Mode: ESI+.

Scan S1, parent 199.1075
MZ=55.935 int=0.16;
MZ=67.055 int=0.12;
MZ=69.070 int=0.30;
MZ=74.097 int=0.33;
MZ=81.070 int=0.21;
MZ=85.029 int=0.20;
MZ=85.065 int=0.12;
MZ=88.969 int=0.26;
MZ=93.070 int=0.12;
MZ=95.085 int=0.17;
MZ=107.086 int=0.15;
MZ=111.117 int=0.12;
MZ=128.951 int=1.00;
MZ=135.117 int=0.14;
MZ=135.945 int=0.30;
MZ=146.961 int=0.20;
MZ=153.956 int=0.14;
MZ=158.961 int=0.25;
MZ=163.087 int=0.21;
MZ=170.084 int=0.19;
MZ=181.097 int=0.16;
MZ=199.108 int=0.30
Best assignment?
Tentative composition C9H15N2O3+. The call may need more than this one scan. It comes off at 9.5 min.

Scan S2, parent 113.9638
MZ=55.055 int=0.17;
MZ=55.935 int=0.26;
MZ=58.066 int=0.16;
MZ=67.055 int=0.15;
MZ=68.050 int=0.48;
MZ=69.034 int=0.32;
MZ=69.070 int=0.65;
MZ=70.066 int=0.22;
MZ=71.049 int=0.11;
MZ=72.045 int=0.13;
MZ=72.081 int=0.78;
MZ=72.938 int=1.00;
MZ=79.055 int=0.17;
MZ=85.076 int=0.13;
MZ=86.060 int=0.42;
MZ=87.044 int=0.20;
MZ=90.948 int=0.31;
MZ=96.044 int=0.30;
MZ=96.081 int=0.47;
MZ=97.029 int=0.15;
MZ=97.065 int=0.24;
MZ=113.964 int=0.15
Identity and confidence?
Probably not a sample metabolite as such: iron adduct ion, FeC2H4NO+. This scan alone may not settle the call. Estimated probability 0.95. It comes off at 9.5 min.

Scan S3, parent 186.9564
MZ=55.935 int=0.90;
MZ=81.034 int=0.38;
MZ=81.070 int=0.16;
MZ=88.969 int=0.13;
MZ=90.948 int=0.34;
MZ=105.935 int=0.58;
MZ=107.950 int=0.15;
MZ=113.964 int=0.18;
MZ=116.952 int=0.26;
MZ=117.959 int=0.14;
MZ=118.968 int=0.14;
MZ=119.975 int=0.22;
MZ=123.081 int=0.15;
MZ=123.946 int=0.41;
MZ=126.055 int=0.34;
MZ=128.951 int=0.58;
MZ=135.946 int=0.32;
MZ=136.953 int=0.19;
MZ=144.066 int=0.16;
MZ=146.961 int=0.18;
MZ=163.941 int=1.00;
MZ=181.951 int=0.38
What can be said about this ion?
Likely inorganic or metal-containing ion. Estimated probability 0.80. It comes off at 9.5 min.

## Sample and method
Organism or sample type: Homo sapiens
Mass spectrometer: Q Exactive
Material: human milk
